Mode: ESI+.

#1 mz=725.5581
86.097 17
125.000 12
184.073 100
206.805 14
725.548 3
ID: Likely the lipid SM 36:4;O2 (C41H77N2O6P, [M+H]+). (p = 0.89). Observed at 6.7 min.
Peaks: 86.097 C5H12N+; 125.000 C2H6O4P+; 184.073 C5H15NO4P+

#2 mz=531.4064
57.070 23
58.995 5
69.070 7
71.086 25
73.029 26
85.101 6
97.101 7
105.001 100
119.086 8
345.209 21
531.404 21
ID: Likely CCCCCCCCCCCCOC(=O)CCSCCC(=O)OCCCCCCC(O)CCCCC or a close isomer (C30H58O5S, [M+H]+). Likely class: Carboxylic acids and derivatives. (p = 0.86). Observed at 7.7 min.
Chance of each structure for C30H58O5S [M+H]+: Didodecyl 3,3'-sulphinylbispropionate, CCCCCCCCCCCCOC(=O)CC[S+]([O-])CCC(=O)OCCCCCCCCCCCC, p=30%; CCCCCCCCCCCCOC(=O)CCSCCC(=O)OCCCCCCC(O)CCCCC, p=5%; CCCCCCCCCCCCOC(=O)CCSCC(O)C(=O)OCCCCCCCCCCCC, p=4%; CC(C)CCCCCCCCCOC(=O)CC[S+]([O-])CCC(=O)OCCCCCCCCCC(C)C (in silico), p=3%; CCCCCCCCCCCCOC(=O)CCSCCC(=O)OCCCCCCCCCCCCO (in silico), p=3%; other, p=55%
Peaks: 57.070 C4H9+; 58.995 C2H3S+; 69.070 C5H9+; 71.086 C5H11+; 73.029 C3H5O2+; 85.101 C6H13+; 97.101 C7H13+; 105.001 C3H5O2S+; 119.086 C9H11+; 345.209 C18H33O4S+; 531.404 precursor

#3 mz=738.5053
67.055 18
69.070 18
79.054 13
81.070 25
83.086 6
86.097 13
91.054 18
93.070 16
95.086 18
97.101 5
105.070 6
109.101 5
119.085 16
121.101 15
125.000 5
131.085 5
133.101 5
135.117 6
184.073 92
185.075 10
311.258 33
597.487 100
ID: Composition C41H73NO8P+; not identified further. Likely class: Glycerophospholipids. (p = 0.99). Observed at 8.8 min.
Peaks: 67.055 C5H7+; 69.070 C5H9+; 79.054 C6H7+; 81.070 C6H9+; 83.086 C6H11+; 86.097 C5H12N+; 91.054 C7H7+; 93.070 C7H9+; 95.086 C7H11+; 97.101 C7H13+; 105.070 C8H9+; 109.101 C8H13+; 119.085 C9H11+; 121.101 C9H13+; 125.000 C2H6O4P+; 131.085 C10H11+; 133.101 C10H13+; 135.117 C10H15+; 184.073 C5H15NO4P+; 311.258 C19H35O3+

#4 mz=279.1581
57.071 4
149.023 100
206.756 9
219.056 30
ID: Tentative composition C16H23O4+. The call may need more than this one scan. (p = 0.74). Observed at 9.0 min.
Peaks: 57.071 C4H9+; 149.023 C8H5O3+

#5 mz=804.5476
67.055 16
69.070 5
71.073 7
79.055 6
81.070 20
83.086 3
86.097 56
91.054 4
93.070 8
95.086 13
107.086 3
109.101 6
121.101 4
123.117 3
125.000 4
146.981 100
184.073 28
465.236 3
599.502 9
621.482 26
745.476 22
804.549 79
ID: Ion C44H80NNaO8P+, likely [M+Na]+ of C44H80NO8P; structure open. Likely class: Glycerophospholipids. (p = 0.73). Observed at 9.2 min.
Peaks: 67.055 C5H7+; 69.070 C5H9+; 79.055 C6H7+; 81.070 C6H9+; 86.097 C5H12N+; 93.070 C7H9+; 95.086 C7H11+; 109.101 C8H13+; 121.101 C9H13+; 146.981 C2H5NaO4P+; 745.476 C41H71NaO8P+ (loss of C3H9N); 804.549 precursor

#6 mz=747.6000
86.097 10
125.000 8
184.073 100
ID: By mass alone: 86.097 C5H12N+. Formula candidates: C41H84N2O7P+ (93% of fragment height). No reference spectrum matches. Observed at 9.5 min.

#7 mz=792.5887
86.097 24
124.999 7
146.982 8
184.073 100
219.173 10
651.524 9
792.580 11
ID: Likely the lipid PC O-38:6 (C46H82NO7P, [M+H]+). (p = 0.89). Observed at 10.3 min.
Peaks: 86.097 C5H12N+; 124.999 C2H6O4P+; 184.073 C5H15NO4P+

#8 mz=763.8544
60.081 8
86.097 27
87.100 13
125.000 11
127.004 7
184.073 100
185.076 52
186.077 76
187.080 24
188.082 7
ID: By mass alone: 86.097 C5H12N+, 60.081 C3H10N+. Formula: undetermined. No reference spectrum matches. Observed at 10.8 min.

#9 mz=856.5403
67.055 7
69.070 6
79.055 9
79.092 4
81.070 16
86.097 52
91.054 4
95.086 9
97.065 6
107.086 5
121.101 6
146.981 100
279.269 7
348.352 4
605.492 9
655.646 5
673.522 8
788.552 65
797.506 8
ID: By mass alone: 121.101 C9H13+, 95.086 C7H11+, 86.097 C5H12N+, 81.070 C6H9+, 79.055 C6H7+, 69.070 C5H9+, 67.055 C5H7+. Commonly read as 86.097 (leucine or isoleucine immonium), though other structures fit. Formula: undetermined. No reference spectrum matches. Observed at 11.2 min.

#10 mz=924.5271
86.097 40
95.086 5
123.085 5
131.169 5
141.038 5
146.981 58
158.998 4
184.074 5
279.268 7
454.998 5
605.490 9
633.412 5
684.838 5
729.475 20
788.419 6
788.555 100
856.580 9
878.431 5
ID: By mass alone: 95.086 C7H11+, 86.097 C5H12N+. Formula: undetermined. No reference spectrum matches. Observed at 11.2 min.

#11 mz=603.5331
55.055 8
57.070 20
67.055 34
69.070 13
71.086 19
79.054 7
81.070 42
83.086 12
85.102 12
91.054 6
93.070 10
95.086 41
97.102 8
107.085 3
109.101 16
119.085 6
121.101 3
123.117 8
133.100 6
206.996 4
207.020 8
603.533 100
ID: Ion C39H71O4+, likely [M+H-H2O]+ of C39H72O5; structure open. Likely class: Glycerolipids. (p = 0.90). Observed at 11.5 min.
Peaks: 55.055 C4H7+; 57.070 C4H9+; 67.055 C5H7+; 69.070 C5H9+; 71.086 C5H11+; 79.054 C6H7+; 81.070 C6H9+; 83.086 C6H11+; 85.102 C6H13+; 91.054 C7H7+; 93.070 C7H9+; 95.086 C7H11+; 97.102 C7H13+; 107.085 C8H11+; 109.101 C8H13+; 119.085 C9H11+; 121.101 C9H13+; 123.117 C9H15+; 133.100 C10H13+; 603.533 precursor

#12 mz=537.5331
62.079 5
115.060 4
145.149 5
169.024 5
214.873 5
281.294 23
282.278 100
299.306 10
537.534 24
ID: Composition C34H69N2O2+; not identified further. A better scan would help confirm this. (p = 0.95). Observed at 12.7 min.
Chance of each structure for C34H68N2O2 [M+H]+: N-[2-(hexadecanoylamino)ethyl]hexadecanamide, CCCCCCCCCCCCCCCC(=O)NCCNC(=O)CCCCCCCCCCCCCCC, p=30%; 2-hexyl-N-[2-(2-hexyldecanoylamino)ethyl]decanamide, CCCCCCCCC(CCCCCC)C(=O)NCCNC(=O)C(CCCCCC)CCCCCCCC, p=14%; 2-pentyl-N-[2-(2-pentylundecanoylamino)ethyl]undecanamide, CCCCCCCCCC(CCCCC)C(=O)NCCNC(=O)C(CCCCC)CCCCCCCCC, p=3%; other, p=53%
Peaks: 282.278 C18H36NO+; 299.306 C18H39N2O+; 537.534 precursor

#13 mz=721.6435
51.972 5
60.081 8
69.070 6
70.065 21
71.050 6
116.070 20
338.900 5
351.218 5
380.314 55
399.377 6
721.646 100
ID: By mass alone: 116.070 C5H10NO2+, 71.050 C4H7O+, 70.065 C4H8N+, 69.070 C5H9+, 60.081 C3H10N+. Commonly read as 70.065 (proline immonium), though other structures fit. Formula: undetermined. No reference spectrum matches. Observed at 12.8 min.

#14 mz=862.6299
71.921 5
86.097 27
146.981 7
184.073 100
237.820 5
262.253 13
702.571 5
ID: Ion C50H89NO8P+, likely [M+H]+ of C50H88NO8P; structure open. (p = 0.89). Observed at 13.2 min.
Peaks: 86.097 C5H12N+; 184.073 C5H15NO4P+; 262.253 C18H32N+

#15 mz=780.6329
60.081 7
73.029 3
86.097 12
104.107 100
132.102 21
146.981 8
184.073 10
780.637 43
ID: Ion C46H86NO8+, likely [M]+ of C46H86NO8; structure open. Likely class: Glycerolipids. (p = 0.89). Observed at 13.3 min.
Peaks: 60.081 C3H10N+; 86.097 C5H12N+; 104.107 C5H14NO+; 132.102 C6H14NO2+; 184.073 C9H12O4+•; 780.637 precursor

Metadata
Organism: Homo sapiens
Mass spectrometer: Q-Exactive HF
This injection: time: after training; treatment: after mindfulness training
Study: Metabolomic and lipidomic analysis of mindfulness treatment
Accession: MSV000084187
